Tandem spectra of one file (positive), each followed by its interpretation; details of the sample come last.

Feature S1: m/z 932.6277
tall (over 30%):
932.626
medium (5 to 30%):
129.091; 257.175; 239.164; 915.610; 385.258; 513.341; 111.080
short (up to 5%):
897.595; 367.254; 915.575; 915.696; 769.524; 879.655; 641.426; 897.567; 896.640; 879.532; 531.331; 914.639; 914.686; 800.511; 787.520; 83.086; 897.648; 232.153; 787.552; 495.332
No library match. Formula: undetermined. Neutral losses: H2O + NH3 to 897.595. Small ions: 83.086 C6H11+. RT = 9.2 min

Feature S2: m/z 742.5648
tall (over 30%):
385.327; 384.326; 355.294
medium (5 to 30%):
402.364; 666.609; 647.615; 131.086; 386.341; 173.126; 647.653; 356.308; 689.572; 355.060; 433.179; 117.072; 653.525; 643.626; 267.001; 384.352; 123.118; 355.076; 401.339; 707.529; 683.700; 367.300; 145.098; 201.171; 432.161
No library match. Formula: undetermined. Small ions: 131.086 C10H11+, 123.118 C9H15+. RT = 9.5 min

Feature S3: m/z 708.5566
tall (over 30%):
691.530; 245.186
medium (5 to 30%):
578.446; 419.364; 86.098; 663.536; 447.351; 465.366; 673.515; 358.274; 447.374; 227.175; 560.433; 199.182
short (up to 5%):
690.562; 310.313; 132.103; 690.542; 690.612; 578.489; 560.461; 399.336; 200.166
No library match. Formula candidates: C40H74N3O7+ (94% of fragment height). Neutral losses: NH3 to 691.530, CH3NO to 663.536. Small ions: 86.098 C5H12N+. RT = 9.4 min

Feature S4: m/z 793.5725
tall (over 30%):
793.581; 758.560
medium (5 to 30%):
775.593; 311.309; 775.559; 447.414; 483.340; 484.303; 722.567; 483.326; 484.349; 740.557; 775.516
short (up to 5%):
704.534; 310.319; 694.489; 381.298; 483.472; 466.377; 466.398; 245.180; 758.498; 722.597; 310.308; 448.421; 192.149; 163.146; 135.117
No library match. Formula: undetermined. Neutral losses: H2O to 775.559. Small ions: 135.117 C10H15+. RT = 9.4 min

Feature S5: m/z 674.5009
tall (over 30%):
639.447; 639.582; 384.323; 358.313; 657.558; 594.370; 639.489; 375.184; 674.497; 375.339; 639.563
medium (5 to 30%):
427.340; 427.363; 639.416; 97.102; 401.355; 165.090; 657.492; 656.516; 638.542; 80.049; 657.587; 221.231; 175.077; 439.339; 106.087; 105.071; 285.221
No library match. Formula: undetermined. Small ions: 106.087 C4H12NO2+, 97.102 C7H13+. RT = 9.9 min

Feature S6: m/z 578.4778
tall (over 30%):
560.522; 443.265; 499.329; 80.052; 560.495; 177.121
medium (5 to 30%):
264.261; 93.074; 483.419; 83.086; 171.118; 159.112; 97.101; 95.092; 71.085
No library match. Formula: undetermined. Small ions: 171.118 C13H15+, 97.101 C7H13+, 83.086 C6H11+, 71.085 C5H11+. RT = 9.6 min

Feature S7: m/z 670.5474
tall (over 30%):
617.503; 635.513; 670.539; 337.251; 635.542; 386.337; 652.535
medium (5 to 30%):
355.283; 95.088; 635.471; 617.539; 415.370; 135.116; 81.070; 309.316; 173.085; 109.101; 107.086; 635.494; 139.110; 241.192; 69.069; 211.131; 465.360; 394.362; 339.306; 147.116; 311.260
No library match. Formula: undetermined. Neutral losses: H2O to 652.535, H2O + NH3 to 635.513. Small ions: 107.086 C8H11+, 69.069 C5H9+. RT = 9.6 min

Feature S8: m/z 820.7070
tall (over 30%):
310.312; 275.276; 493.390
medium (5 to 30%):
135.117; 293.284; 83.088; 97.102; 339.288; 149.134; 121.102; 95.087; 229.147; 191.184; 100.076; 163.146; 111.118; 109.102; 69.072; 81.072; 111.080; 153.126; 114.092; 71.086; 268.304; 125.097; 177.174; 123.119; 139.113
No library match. Formula: undetermined. Small ions: 149.134 C11H17+, 121.102 C9H13+, 111.118 C8H15+, 109.102 C8H13+, 97.102 C7H13+, 95.087 C7H11+, 71.086 C5H11+. RT = 9.4 min

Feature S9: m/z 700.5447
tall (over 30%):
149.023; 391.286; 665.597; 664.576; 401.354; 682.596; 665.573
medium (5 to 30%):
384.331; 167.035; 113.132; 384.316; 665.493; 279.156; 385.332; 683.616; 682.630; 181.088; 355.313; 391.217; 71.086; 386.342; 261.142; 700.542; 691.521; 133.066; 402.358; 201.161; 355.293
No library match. Formula: undetermined. Small ions: 113.132 C8H17+, 71.086 C5H11+. RT = 9.5 min

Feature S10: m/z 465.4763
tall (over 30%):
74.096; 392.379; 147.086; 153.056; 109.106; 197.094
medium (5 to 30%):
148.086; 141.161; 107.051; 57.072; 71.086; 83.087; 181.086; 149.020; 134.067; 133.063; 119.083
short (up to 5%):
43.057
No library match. Formula: undetermined. Small ions: 83.087 C6H11+, 74.096 C4H12N+, 71.086 C5H11+. RT = 10.0 min

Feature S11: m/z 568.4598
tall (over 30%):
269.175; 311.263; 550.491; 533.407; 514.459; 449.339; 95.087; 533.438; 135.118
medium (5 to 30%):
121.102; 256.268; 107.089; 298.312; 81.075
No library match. Formula: undetermined. Small ions: 135.118 C10H15+, 121.102 C9H13+, 95.087 C7H11+. RT = 9.6 min

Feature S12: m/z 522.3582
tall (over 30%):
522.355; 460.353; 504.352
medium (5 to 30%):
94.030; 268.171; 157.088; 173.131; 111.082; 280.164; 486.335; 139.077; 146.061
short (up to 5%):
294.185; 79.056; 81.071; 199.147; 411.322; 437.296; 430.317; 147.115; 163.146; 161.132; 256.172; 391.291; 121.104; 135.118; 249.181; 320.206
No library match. Formula: undetermined. Neutral losses: 2 H2O to 486.335. Small ions: 135.118 C10H15+, 94.030 C5H4NO+, 81.071 C6H9+. RT = 9.4 min

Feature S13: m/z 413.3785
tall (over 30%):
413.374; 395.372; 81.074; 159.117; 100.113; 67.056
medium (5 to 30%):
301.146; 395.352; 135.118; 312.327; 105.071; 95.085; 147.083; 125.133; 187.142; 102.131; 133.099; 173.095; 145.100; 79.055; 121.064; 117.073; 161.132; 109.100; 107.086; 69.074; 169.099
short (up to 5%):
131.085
Tentative composition C29H49O+. RT = 9.6 min

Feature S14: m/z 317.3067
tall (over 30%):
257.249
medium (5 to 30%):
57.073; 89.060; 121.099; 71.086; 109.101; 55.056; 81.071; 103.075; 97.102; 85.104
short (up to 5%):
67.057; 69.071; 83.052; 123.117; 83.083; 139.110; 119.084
Tentative composition C19H41O3+. RT = 9.3 min.
Assigned peaks: 257.249 = C16H33O2+ (C3H8O lost); 109.101 = C8H13+; 103.075 = C5H11O2+; 97.102 = C7H13+; 81.071 = C6H9+; 71.086 = C5H11+; 55.056 = C4H7+

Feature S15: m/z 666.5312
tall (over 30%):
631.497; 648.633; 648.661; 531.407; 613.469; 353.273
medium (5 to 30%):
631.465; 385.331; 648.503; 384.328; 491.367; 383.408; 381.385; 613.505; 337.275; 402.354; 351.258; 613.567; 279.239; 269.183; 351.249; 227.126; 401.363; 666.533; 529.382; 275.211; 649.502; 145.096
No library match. Formula: undetermined. Neutral losses: H2O + NH3 to 631.497. Small ions: 145.096 C6H13N2O2+. RT = 9.6 min

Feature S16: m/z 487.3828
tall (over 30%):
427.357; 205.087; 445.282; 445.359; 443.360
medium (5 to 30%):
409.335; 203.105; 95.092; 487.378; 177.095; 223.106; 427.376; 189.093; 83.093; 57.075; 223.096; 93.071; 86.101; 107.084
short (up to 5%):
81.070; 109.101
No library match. Formula: undetermined. Neutral losses: C6H6 to 409.335. Small ions: 93.071 C7H9+. RT = 9.7 min

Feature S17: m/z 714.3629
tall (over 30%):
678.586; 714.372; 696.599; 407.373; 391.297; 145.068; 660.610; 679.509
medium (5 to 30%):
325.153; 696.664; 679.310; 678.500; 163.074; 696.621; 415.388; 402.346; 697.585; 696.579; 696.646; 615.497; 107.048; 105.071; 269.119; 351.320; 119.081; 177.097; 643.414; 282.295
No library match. Formula: undetermined. Small ions: 119.081 C4H11N2O2+. RT = 9.6 min

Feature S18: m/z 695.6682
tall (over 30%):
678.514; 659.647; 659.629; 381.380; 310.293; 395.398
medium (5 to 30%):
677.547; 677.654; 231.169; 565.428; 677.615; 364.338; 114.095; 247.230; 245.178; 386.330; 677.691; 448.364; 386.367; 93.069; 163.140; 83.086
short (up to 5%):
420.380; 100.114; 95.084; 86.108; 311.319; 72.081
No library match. Formula: undetermined. Neutral losses: 2 H2O to 659.647. Small ions: 83.086 C6H11+. RT = 9.4 min

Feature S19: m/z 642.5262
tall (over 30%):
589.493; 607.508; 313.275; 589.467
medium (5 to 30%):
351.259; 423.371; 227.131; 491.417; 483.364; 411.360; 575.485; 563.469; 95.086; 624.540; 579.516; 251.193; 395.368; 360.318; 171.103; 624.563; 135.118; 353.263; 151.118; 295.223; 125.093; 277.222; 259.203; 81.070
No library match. Formula: undetermined. Small ions: 135.118 C10H15+, 95.086 C7H11+. RT = 9.7 min

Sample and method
Source given for the study: unidentified soil organisms
Instrument: TripleTOF 5600
Material: soil
Method: positive mode, TripleTOF 5600
Title: Nitrogen deposition soil samples
Keywords: untargeted soil metabolomics
